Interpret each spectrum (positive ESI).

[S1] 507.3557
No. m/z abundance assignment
1 89.0611 1
2 159.0899 1 C8H12N2Na+
3 181.0741 5 C10H10N2Na+
4 182.0565 2 C10H9NNaO+
5 199.0802 1
6 208.0434 1
7 209.0769 1
8 210.0523 3 C11H9NNaO2+
9 211.0519 1
10 225.0709 1
11 227.0799 17 C13H11N2O2+
12 228.0825 3
13 505.3415 1
14 505.4102 1
15 507.3558 100 precursor
Result: Ion formula probably C30H48N2NaO3+. Confidence 0.54. Retention 558 s.

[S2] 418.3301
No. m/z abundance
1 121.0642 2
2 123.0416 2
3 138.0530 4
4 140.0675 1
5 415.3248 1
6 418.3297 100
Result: Ion formula C26H44NO3+; adduct and structure open. A better scan would help confirm this. Retention 562 s.

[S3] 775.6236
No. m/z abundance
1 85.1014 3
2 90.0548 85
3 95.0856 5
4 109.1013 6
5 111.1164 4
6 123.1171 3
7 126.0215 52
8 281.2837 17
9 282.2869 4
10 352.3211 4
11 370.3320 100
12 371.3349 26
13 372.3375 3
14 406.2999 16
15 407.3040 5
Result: Low-mass fragments fit 109.1013 C8H13+, 95.0856 C7H11+, 90.0548 C3H8NO2+. No confident formula. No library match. Retention 547 s.

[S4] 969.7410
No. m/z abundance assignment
1 130.0650 4 C9H8N+
2 159.0921 29 C10H11N2+
3 160.0943 3
4 188.0703 59 C11H10NO2+
5 189.0746 8
6 205.0975 100 C11H13N2O2+
7 206.1002 13
8 439.3681 10 C29H47N2O+
9 440.3744 3
10 467.3646 4
11 485.3736 46 C30H49N2O3+
12 486.3764 16
Result: Likely formula C30H48N2O3 ([2M+H]+, ion C60H97N4O6+). Another ion of the same compound would help confirm this. Confidence 0.84. Retention 560 s.

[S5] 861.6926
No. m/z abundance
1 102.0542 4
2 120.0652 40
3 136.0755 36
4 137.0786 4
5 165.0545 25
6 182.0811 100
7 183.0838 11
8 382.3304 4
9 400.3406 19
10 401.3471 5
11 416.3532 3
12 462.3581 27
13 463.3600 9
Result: Low-mass fragments fit 136.0755 C8H10NO+, 120.0652 C4H10NO3+. Possible markers: 136.0755 (tyrosine immonium). No confident formula. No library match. Retention 532 s.

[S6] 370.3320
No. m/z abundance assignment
1 81.0695 10 C6H9+
2 83.0861 7 C6H11+
3 85.1006 16 C6H13+
4 90.0549 100 C3H8NO2+
5 91.0567 4
6 95.0850 21 C7H11+
7 96.0868 4
8 97.1011 5 C7H13+
9 109.1001 19 C8H13+
10 111.1185 4
11 123.0406 4
12 123.1179 5
13 137.1310 5
14 151.1487 4
15 179.0701 3
16 209.0778 4
17 263.2767 5
18 281.2844 28 C19H37O+ loss of C3H7NO2
19 282.2868 7
20 298.3099 16 C19H40NO+ loss of C3H4O2
21 324.3273 5
22 352.3222 18
23 353.3262 5
Result: Likely formula C22H43NO3 ([M+H]+, ion C22H44NO3+). Likely class: Carboxylic acids and derivatives. Confidence 0.97. Retention 538 s.
Possible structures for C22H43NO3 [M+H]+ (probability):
2-(nonadecanoylamino)propanoic acid, CCCCCCCCCCCCCCCCCCC(=O)NC(C)C(=O)O (in silico) (0.11)
none of these (0.89)

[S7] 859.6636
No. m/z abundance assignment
1 104.0526 16 C4H10NS+
2 133.0314 10 C5H9O2S+
3 150.0581 100 C5H12NO2S+
4 151.0610 6
5 152.0548 4
6 382.3318 18 C23H44NO3+
7 383.3359 5
8 430.3357 35 C24H48NO3S+
9 431.3386 9
Result: Likely formula C24H47NO3S ([2M+H]+, ion C48H95N2O6S2+). Likely class: Carboxylic acids and derivatives. Another ion of the same compound would help confirm this. Confidence 0.87. Retention 559 s.

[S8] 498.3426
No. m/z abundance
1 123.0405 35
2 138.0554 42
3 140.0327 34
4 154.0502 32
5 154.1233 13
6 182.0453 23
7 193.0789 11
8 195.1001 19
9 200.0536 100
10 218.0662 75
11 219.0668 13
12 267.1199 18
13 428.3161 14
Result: Low-mass fragments fit 154.0502 C7H8NO3+, 138.0554 C7H8NO2+. No confident formula. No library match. Retention 541 s.

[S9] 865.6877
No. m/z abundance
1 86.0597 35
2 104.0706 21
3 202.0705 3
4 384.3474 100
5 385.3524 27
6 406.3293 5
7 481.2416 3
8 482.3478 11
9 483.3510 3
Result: Low-mass fragments fit 104.0706 C4H10NO2+, 86.0597 C4H8NO+. No confident formula. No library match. Retention 543 s.

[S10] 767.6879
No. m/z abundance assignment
1 86.0600 40 C4H8NO+
2 104.0704 26 C4H10NO2+
3 384.3481 100 C23H46NO3+
4 385.3513 26
5 386.3540 3
Result: Ion formula probably C46H91N2O6+. Confidence 0.84. Retention 541 s.

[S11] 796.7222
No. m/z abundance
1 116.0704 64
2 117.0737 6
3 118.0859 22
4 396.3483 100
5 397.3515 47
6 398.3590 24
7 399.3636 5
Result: Low-mass fragments fit 118.0859 C5H12NO2+, 116.0704 C5H10NO2+. No confident formula. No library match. Retention 566 s.

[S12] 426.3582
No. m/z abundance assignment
1 82.0650 5 C5H8N+
2 84.0810 6 C5H10N+
3 85.1006 3
4 95.0852 5 C7H11+
5 100.0757 97 C5H10NO+
6 101.0783 9
7 102.0906 3
8 111.0424 5
9 123.0776 5
10 128.0693 32
11 129.0554 8
12 130.0500 13 C5H8NO3+
13 137.0974 4
14 144.0804 4
15 146.0815 37 C6H12NO3+
16 148.0033 100
17 148.0600 4
18 295.1576 5
19 298.3121 4
20 426.3580 27 precursor
Result: Ion formula probably C25H48NO4+. Confidence 0.61. Retention 551 s.

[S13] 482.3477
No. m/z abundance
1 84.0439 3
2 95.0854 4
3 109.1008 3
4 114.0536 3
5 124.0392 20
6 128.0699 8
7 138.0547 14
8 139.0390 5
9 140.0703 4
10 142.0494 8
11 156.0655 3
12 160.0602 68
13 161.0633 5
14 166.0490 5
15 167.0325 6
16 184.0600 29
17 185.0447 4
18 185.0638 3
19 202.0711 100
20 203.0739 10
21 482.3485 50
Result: Low-mass fragments fit 142.0494 C6H8NO3+, 139.0390 C7H7O3+, 138.0547 C7H8NO2+, 124.0392 C6H6NO2+. No confident formula. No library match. Retention 543 s.

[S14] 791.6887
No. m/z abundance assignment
1 116.0704 53 C5H10NO2+
2 396.3483 100 C24H46NO3+
3 397.3514 28
4 398.3571 5
Result: Ion formula probably C48H91N2O6+. Another ion of the same compound would help confirm this. Confidence 0.68. Retention 564 s.

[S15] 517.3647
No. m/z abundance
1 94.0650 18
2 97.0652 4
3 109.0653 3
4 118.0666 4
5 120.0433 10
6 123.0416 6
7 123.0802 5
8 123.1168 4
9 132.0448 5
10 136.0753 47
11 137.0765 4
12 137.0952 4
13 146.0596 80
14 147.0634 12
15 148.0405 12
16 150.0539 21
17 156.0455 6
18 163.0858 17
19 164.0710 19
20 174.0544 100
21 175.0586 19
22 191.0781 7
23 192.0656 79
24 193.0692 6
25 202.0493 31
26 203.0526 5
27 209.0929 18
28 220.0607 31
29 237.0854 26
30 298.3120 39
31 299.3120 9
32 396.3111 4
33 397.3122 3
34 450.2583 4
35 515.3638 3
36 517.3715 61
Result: Low-mass fragments fit 123.0802 C8H11O+, 94.0650 C6H8N+. No confident formula. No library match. Retention 551 s.

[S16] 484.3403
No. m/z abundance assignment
1 123.0408 8 C5H8NaO2+
2 193.0799 4
3 204.0659 11 C11H10NO3+
4 484.3408 100 precursor
Result: [M+Na]+ of C28H47NO4; a weak lead is CCCCCCCCCCCCCCCCCC(=O)NC(Cc1ccc(O)cc1)C(=O)OC or something close to it. Likely class: Carboxylic acids and derivatives. Another ion of the same compound would help confirm this. Confidence 0.52. Retention 533 s.

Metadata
Mass spectrometer: maXis
Preparation in this study: Fatty acids chemically coupled to amines; crude mixtures analysed by LC-MS/MS on a Bruker maXis Q-ToF in positive mode, Kinetex polar C18 column, water/acetonitrile with 0.1% formic acid gradient.
This injection: material: synthetic N-acyl amide mixture from C19:0 fatty acid; run type: standard; method: LC-MS/MS positive mode, maXis Q-ToF
Dataset: Synthetic mixtures of acyl amides
Accession: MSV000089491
